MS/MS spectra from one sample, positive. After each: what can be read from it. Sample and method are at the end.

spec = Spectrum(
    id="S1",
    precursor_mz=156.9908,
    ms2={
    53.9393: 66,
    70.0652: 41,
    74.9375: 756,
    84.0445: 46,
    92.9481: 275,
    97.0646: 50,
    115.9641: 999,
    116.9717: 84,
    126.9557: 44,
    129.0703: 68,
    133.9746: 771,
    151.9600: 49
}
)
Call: Likely inorganic or metal-containing ion. (p = 0.80). Eluted at 307 s.

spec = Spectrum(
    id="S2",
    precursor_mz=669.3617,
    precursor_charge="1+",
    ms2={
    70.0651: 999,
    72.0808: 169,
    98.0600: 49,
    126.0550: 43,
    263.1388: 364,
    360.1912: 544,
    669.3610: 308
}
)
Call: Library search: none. Formula: undetermined. By mass alone: 72.0808 C4H10N+, 70.0651 C4H8N+. Eluted at 301 s.

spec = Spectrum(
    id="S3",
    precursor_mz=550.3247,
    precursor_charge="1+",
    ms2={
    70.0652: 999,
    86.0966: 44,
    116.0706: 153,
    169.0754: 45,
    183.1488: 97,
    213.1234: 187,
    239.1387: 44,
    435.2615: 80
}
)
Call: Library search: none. Formula: undetermined. By mass alone: 116.0706 C5H10NO2+, 70.0652 C4H8N+. Eluted at 302 s.

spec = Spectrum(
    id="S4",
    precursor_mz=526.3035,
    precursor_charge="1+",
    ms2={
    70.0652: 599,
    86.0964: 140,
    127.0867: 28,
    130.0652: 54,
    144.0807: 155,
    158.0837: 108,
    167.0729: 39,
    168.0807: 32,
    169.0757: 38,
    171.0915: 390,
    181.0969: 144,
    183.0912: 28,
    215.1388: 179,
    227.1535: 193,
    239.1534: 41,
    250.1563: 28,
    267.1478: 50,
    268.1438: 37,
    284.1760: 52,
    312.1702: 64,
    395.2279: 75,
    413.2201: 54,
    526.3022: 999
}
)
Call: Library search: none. Formula: undetermined. By mass alone: 171.0915 C11H11N2+, 144.0807 C10H10N+, 130.0652 C9H8N+, 86.0964 C5H12N+, 70.0652 C4H8N+. Eluted at 304 s.

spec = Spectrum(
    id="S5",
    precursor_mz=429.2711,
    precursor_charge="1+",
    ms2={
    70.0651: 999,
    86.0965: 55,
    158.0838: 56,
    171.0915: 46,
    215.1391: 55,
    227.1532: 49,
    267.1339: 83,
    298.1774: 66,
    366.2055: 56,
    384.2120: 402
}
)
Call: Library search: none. Ranked ion formulas (unconfirmed): C20H37N4O6+ (score 0.60, explains 82%). The first would be C20H36N4O6 as [M+H]+. If C20H37N4O6+: fragment formulas: 384.2120 C18H30N3O6+, 267.1339 C13H19N2O4+, 227.1532 C15H19N2+, 215.1391 C10H19N2O3+, 171.0915 C11H11N2+, 86.0965 C5H12N+, 70.0651 C4H8N+. Mass differences fit C2H7N to 384.2120. Eluted at 312 s.

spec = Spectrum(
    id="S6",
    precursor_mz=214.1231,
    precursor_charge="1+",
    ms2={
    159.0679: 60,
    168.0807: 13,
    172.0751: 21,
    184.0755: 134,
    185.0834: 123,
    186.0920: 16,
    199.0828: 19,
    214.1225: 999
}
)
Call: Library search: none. Ranked ion formulas (unconfirmed): C14H16NO+ (score 0.89, explains 82%). The first would be C14H15NO as [M+H]+. If C14H16NO+: assigned ions: 186.0920 C12H12NO+, 184.0755 C12H10NO+, 172.0751 C11H10NO+, 168.0807 C12H10N+. Mass differences fit C2H4 to 186.0920, C3H6 to 172.0751, C2H6O to 168.0807. Eluted at 301 s.

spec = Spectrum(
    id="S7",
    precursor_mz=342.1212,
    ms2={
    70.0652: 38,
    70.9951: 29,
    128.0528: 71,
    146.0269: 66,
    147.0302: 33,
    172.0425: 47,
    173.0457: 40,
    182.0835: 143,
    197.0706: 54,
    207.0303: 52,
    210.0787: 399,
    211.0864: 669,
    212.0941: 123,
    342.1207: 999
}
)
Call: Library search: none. Formula: undetermined. Mass differences fit C5H8O4 to 210.0787. By mass alone: 70.0652 C4H8N+. Eluted at 308 s.

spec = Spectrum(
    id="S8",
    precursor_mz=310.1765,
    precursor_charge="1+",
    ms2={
    56.0497: (39, "C3H6N+"),
    59.0493: (185, "C3H7O+"),
    78.8865: 31,
    94.0660: (34, "C6H8N+"),
    123.0548: (157, "C6H7N2O+"),
    136.0633: 40,
    137.1072: (232, "C8H13N2+"),
    153.1025: (54, "C8H13N2O+"),
    154.8070: 28,
    165.1023: (523, "C9H13N2O+"),
    193.0973: (490, "C10H13N2O2+"),
    223.1022: 33,
    224.8222: 29,
    310.1756: (999, "C15H24N3O4+ precursor")
}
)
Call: Likely formula C15H23N3O4 ([M+H]+, ion C15H24N3O4+). Class: Carboxylic acids and derivatives. (p = 0.83). Eluted at 301 s.

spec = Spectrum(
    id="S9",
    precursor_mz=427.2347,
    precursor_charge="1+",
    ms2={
    69.0699: (68, "C5H9+"),
    72.0808: (42, "C4H10N+"),
    86.0964: (336, "C5H12N+"),
    130.0651: (999, "C9H8N+"),
    155.0603: (162, "C10H7N2+"),
    157.0762: (42, "C10H9N2+"),
    169.0759: (391, "C11H9N2+"),
    225.1384: (121, "C15H17N2+"),
    282.1600: (79, "C17H20N3O+"),
    298.1761: (192, "C14H24N3O4+"),
    310.1536: 47,
    314.1498: (182, "C17H20N3O3+"),
    427.2333: (969, "C23H31N4O4+ precursor")
}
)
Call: Tentative composition C23H31N4O4+. (p = 0.51). Eluted at 302 s.

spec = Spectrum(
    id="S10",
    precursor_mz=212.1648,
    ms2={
    55.0544: (170, "C4H7+"),
    57.0701: (121, "C4H9+"),
    67.0543: (151, "C5H7+"),
    69.0699: (482, "C5H9+"),
    70.0652: (111, "C4H8N+"),
    71.0686: 74,
    71.0855: (63, "C5H11+"),
    79.0544: (149, "C6H7+"),
    81.0697: (243, "C6H9+"),
    83.0855: (391, "C6H11+"),
    86.0961: (79, "C5H12N+"),
    93.0698: (222, "C7H9+"),
    95.0855: (117, "C7H11+"),
    97.0646: (117, "C6H9O+"),
    100.0755: (70, "C5H10NO+"),
    107.0854: (197, "C8H11+"),
    111.0802: (129, "C7H11O+"),
    121.1010: (84, "C9H13+ (loss of C3H9NO2)"),
    149.1323: (504, "C11H17+ (loss of CH5NO2)"),
    159.1174: (62, "C12H15+ (loss of 2 H2O + NH3)"),
    166.1589: (627, "C11H20N+ (loss of CH2O2)"),
    167.1425: (147, "C11H19O+ (loss of CH3NO)"),
    169.0719: 67,
    171.1131: 60,
    184.0945: 181,
    184.1696: (153, "C11H22NO+ (loss of CO)"),
    197.0707: 972,
    212.1644: (999, "C12H22NO2+ precursor")
}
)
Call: Composition C12H22NO2+; not identified further. (p = 0.99). Eluted at 309 s.

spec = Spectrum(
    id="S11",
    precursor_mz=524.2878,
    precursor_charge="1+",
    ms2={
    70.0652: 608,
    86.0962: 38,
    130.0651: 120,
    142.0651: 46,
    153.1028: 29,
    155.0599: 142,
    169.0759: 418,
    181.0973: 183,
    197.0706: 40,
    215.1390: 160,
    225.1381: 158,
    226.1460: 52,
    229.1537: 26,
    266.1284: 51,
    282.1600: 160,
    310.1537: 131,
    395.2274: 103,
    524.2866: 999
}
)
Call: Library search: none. Formula: undetermined. By mass alone: 142.0651 C10H8N+, 130.0651 C9H8N+, 86.0962 C5H12N+, 70.0652 C4H8N+. Eluted at 303 s.

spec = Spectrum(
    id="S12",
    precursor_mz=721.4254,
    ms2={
    70.0652: (999, "C4H8N+"),
    150.0911: (45, "C9H12NO+"),
    183.1491: (109, "C10H19N2O+"),
    195.1126: (60, "C10H15N2O2+"),
    229.1545: (285, "C11H21N2O3+"),
    320.1617: (49, "C17H18N7+"),
    439.2910: 51,
    493.2768: (211, "C23H37N6O6+"),
    721.4263: (255, "C34H57N8O9+ precursor")
}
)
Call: Likely formula C34H56N8O9 ([M+H]+, ion C34H57N8O9+). (p = 0.73). Eluted at 301 s.

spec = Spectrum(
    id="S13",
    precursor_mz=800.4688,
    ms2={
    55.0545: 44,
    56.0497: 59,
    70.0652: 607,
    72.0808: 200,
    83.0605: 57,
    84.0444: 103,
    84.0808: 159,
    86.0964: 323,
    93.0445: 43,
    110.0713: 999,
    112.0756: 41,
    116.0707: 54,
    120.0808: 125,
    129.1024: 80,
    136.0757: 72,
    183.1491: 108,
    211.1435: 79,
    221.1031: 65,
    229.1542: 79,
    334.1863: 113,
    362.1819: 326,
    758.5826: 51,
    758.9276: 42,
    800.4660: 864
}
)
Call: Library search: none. Formula: undetermined. By mass alone: 136.0757 C8H10NO+, 129.1024 C6H13N2O+, 120.0808 C8H10N+, 116.0707 C5H10NO2+, 110.0713 C5H8N3+, 86.0964 C5H12N+, 84.0808 C5H10N+, 84.0444 C4H6NO+, 83.0605 C4H7N2+, 72.0808 C4H10N+, 70.0652 C4H8N+, 56.0497 C3H6N+. Eluted at 302 s.

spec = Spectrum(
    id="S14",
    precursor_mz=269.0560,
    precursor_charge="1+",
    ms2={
    70.0650: 41,
    71.0685: 25,
    72.0809: 39,
    72.0843: 8,
    82.0651: 10,
    109.0760: 105,
    110.0793: 80,
    170.0473: 8,
    179.0603: (181, "C12H7N2+ (loss of C2H2O4)"),
    194.0473: 43,
    197.0706: (15, "C12H9N2O+ (loss of C2O3)"),
    207.0554: (11, "C13H7N2O+ (loss of CH2O3)"),
    211.0501: (52, "C12H7N2O2+ (loss of C2H2O2)"),
    212.0578: (54, "C12H8N2O2+•"),
    215.1782: 8,
    223.0505: (36, "C13H7N2O2+ (loss of CH2O2)"),
    226.0365: 32,
    241.0615: (14, "C13H9N2O3+ (loss of CO)"),
    241.1534: 13,
    242.1579: 115,
    251.0444: 161,
    251.2013: 8,
    269.0554: (999, "C14H9N2O4+ precursor")
}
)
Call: Tentatively Phenazine-1,6-dicarboxylic acid, O=C(O)c1cccc2nc3c(C(=O)O)cccc3nc12 (C14H8N2O4, [M+H]+). (p = 0.54). Eluted at 306 s.
Possible structures for C14H8N2O4 [M+H]+ (probability): Phenazine-1,6-dicarboxylic acid, O=C(O)c1cccc2nc3c(C(=O)O)cccc3nc12 (54%); phenazine-1,9-dicarboxylic acid, O=C(O)c1cccc2nc3cccc(C(=O)O)c3nc12 (4%); 6-formyloxyphenazine-1-carboxylic acid, O=COc1cccc2nc3c(C(=O)O)cccc3nc12 (3%); none of these (39%)

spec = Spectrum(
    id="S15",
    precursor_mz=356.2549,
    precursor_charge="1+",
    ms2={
    69.0699: (150, "C5H9+"),
    70.0652: (85, "C4H8N+"),
    71.0854: (41, "C5H11+"),
    72.0809: (86, "C4H10N+"),
    84.0807: (54, "C5H10N+"),
    86.0964: (277, "C5H12N+"),
    98.0964: (338, "C6H12N+"),
    116.0705: (56, "C5H10NO2+"),
    154.1590: (662, "C10H20N+"),
    197.1649: (206, "C11H21N2O+"),
    211.1803: (215, "C12H23N2O+"),
    239.1748: (185, "C13H23N2O2+"),
    243.1700: (599, "C12H23N2O3+"),
    356.2537: (999, "C18H34N3O4+ precursor")
}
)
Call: Likely formula C18H33N3O4 ([M+H]+, ion C18H34N3O4+). (p = 0.80). Eluted at 302 s.

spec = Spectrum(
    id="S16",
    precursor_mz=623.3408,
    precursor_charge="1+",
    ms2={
    70.0651: (999, "C4H8N+"),
    167.0817: (44, "C8H11N2O2+"),
    212.1030: (71, "C9H14N3O3+"),
    229.1543: (298, "C11H21N2O3+"),
    309.1445: (43, "C15H21N2O5+"),
    606.3126: (52, "C29H44N5O9+ (loss of NH3)"),
    623.3391: (269, "C29H47N6O9+ precursor")
}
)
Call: Likely formula C29H46N6O9 ([M+H]+, ion C29H47N6O9+). (p = 0.74). Eluted at 304 s.

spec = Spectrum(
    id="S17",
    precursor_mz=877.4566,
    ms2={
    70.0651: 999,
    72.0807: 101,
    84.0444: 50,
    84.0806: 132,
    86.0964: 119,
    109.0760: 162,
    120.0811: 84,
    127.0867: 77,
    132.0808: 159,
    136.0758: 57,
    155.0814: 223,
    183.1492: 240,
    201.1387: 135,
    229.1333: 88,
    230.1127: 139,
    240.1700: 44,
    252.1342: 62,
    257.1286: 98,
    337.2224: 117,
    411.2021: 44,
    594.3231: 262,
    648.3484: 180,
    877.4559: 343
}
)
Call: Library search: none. Formula: undetermined. By mass alone: 155.0814 C7H11N2O2+, 136.0758 C8H10NO+, 132.0808 C9H10N+, 127.0867 C6H11N2O+, 120.0811 C8H10N+, 109.0760 C6H9N2+, 86.0964 C5H12N+, 84.0806 C5H10N+, 72.0807 C4H10N+, 70.0651 C4H8N+. Eluted at 310 s.

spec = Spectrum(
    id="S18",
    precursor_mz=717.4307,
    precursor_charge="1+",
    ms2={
    70.0652: (634, "C4H8N+"),
    86.0965: (101, "C5H12N+"),
    110.0713: (562, "C5H8N3+"),
    116.0710: (34, "C5H10NO2+"),
    138.0660: (117, "C6H8N3O+"),
    166.0611: (682, "C7H8N3O2+"),
    183.1493: (111, "C10H19N2O+"),
    211.1446: (44, "C11H19N2O2+"),
    229.1544: (363, "C11H21N2O3+"),
    233.1392: 34,
    251.1502: (82, "C12H19N4O2+"),
    261.1337: 81,
    279.1450: (211, "C13H19N4O3+"),
    345.1571: (30, "C18H17N8+"),
    376.1979: (43, "C18H26N5O4+"),
    699.3441: 60,
    717.4290: (999, "C35H57N8O8+ precursor")
}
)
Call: Likely formula C35H56N8O8 ([M+H]+, ion C35H57N8O8+). (p = 0.86). Eluted at 304 s.

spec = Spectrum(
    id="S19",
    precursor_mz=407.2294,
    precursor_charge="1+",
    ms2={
    70.0652: (825, "C4H8N+"),
    86.0964: (56, "C5H12N+"),
    137.1070: (539, "C8H13N2+"),
    160.9202: 45,
    165.1025: (129, "C9H13N2O+"),
    193.0970: (479, "C10H13N2O2+"),
    215.1390: (999, "C10H19N2O3+"),
    217.2718: 41,
    407.2303: (76, "C20H31N4O5+ precursor")
}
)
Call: Likely formula C20H30N4O5 ([M+H]+, ion C20H31N4O5+). (p = 0.84). Eluted at 303 s.

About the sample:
Species: Pseudomonas aeruginosa
Instrument: Q Exactive
Study design: Eight clinical Pseudomonas aeruginosa isolates from cystic fibrosis patients were cultured in LB and extracted with three solvent methods to profile specialized metabolites such as quinolones, rhamnolipids, phenazines and pyochelins. Extraction solvent effects on metabolite diversity were compared.
Preparation in this study: Overnight LB cultures extracted with ethyl acetate then methanol, methanol, or ethanol; Q Exactive with Vanquish UHPLC, C18 column, positive mode, water/acetonitrile with 0.1% formic acid, data-dependent MS/MS.
Health: cystic fibrosis clinical isolate
Extract: methanol
Material: culture
Medium: Lysogeny Broth (LB)
Strain: isolate VVP3
Project: P aeruginosa specialized metabolome
